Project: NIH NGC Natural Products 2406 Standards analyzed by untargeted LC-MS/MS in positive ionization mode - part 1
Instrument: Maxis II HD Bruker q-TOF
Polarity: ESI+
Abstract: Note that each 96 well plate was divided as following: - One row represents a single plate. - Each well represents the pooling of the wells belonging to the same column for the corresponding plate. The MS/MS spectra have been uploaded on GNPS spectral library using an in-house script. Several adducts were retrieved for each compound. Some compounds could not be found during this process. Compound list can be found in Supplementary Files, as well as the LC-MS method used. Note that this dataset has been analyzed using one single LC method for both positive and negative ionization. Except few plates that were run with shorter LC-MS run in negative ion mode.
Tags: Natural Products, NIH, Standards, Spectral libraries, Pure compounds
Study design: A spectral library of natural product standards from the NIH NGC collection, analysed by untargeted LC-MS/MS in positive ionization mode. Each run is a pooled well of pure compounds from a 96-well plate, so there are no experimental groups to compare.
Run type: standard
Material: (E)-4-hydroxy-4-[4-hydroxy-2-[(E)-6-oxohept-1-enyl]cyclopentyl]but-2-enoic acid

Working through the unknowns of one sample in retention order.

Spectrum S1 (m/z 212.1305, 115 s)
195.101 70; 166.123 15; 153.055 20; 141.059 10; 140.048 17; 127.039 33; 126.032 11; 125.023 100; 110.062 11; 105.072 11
Ion formula probably C11H18NO3+. A better scan would help confirm this.
Peaks:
- 105.072: C8H9+
- 110.062: C6H8NO+
- 125.023: C6H5O3+ (loss of C5H13N)
- 127.039: C6H7O3+ (loss of C5H11N)
- 153.055: C8H9O3+ (loss of C3H9N)
- 166.123: C10H16NO+ (loss of CH2O2)
- 195.101: C11H15O3+ (loss of NH3)

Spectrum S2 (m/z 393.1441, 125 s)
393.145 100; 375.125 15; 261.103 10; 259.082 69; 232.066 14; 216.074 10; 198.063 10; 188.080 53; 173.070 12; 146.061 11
Ion formula probably C17H21N4O7+. Class: Pteridines and derivatives.
Peaks:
- 146.061: C9H8NO+
- 173.070: C10H9N2O+
- 188.080: C10H10N3O+
- 198.063: C5H12NO7+
- 393.145: C17H21N4O7+ (precursor)
Candidates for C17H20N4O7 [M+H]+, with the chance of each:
- Cc1cc2nc3c(=O)[nH]c(=O)nc-3n(CC(O)C(O)C(O)CO)c2cc1CO (0.19)
- Riboflavol, Cc1cc2nc3c(=O)n(O)c(=O)nc-3n(CC(O)C(O)C(O)CO)c2cc1C (0.10)
- COc1cc2c(cc1C)nc1c(=O)[nH]c(=O)nc-1n2CC(O)C(O)C(O)CO (0.08)
- something else (0.63)

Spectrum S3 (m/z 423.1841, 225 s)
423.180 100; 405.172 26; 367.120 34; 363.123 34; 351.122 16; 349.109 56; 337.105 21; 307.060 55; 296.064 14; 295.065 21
Ion formula probably C25H27O6+.
Peaks:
- 307.060: C18H11O5+
- 337.105: C20H17O5+ (loss of C5H10O)
- 349.109: C21H17O5+ (loss of C4H10O)
- 351.122: C21H19O5+ (loss of C4H8O)
- 363.123: C22H19O5+ (loss of C3H8O)
- 367.120: C21H19O6+ (loss of C4H8)
- 405.172: C25H25O5+ (loss of H2O)
- 423.180: C25H27O6+ (precursor)
Candidates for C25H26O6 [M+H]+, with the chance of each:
- Lupinisoflavone G, CC(C)=CCc1cc(-c2coc3cc4c(c(O)c3c2=O)CC(C(C)(C)O)O4)ccc1O (0.05)
- yinyanghuo B, C=C(C)C(O)Cc1cc(-c2cc(=O)c3c(O)cc(O)cc3o2)cc(CC=C(C)C)c1O (0.04)
- CC(C)=CCc1c2c(c(O)c3c(=O)c(-c4ccc(O)cc4)coc13)CC(C(C)(C)O)O2 (0.03)
- something else (0.88)

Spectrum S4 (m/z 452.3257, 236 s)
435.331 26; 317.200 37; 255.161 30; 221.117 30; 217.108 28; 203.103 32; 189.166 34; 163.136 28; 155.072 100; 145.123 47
Composition C22H46NO8+; not identified further. A better scan would help confirm this.
Peaks:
- 145.123: C8H17O2+
- 217.108: C10H17O5+
- 221.117: C13H17O3+

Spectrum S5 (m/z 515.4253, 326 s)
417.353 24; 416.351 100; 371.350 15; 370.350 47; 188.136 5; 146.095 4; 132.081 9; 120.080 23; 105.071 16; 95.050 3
Ion formula probably C32H55N2O3+.
Peaks:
- 105.071: C8H9+
- 120.080: C8H10N+
- 132.081: C9H10N+
- 370.350: C26H44N+
- 371.350: C23H47O3+
- 416.351: C27H46NO2+ (loss of C5H9NO)
Candidates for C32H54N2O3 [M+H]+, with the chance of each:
- CCCCCCCCC=CCCCCCCCCN(C(=O)C(N)C(C)C)C(Cc1ccccc1)C(=O)O (in silico) (0.06)
- CCCCCCCCC=CCCCCCCCCNC(Cc1ccccc1)C(=O)NC(C(=O)O)C(C)C (in silico) (0.04)
- something else (0.90)
